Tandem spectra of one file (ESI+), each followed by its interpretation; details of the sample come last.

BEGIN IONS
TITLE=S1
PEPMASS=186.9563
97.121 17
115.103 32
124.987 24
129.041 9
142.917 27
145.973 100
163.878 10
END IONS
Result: Reads as inorganic or metal-containing ion. A better scan would help confirm this. (p = 0.78). Elutes at 650 s. CE 35.

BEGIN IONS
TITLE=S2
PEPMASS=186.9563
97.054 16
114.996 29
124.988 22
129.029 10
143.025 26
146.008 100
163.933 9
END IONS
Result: Reads as inorganic or metal-containing ion. A better scan would help confirm this. (p = 0.78). Elutes at 647 s. CE 35.

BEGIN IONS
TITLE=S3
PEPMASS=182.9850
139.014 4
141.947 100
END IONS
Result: Reads as inorganic or metal-containing ion. (p = 0.80). Elutes at 645 s. CE 35.

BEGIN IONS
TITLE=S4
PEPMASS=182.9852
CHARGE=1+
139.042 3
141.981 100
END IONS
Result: Reads as inorganic or metal-containing ion. (p = 0.80). Elutes at 650 s. CE 35.

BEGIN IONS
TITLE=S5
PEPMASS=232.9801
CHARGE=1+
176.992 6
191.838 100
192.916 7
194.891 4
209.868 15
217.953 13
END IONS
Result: Reads as inorganic or metal-containing ion. A better scan would help confirm this. (p = 0.78). Elutes at 646 s. CE 35.

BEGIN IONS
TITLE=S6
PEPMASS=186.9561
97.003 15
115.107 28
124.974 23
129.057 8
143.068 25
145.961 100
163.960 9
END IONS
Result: Reads as inorganic or metal-containing ion. A better scan would help confirm this. (p = 0.78). Elutes at 644 s. CE 35.

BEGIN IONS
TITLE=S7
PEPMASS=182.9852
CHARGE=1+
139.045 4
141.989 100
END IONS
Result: Reads as inorganic or metal-containing ion. A better scan would help confirm this. (p = 0.78). Elutes at 648 s. CE 35.

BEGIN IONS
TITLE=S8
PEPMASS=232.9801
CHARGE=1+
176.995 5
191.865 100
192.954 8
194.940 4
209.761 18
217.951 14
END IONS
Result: Reads as inorganic or metal-containing ion. A better scan would help confirm this. (p = 0.78). Elutes at 649 s. CE 35.

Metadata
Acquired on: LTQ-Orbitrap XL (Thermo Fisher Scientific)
Run details: blank or medium control
Title: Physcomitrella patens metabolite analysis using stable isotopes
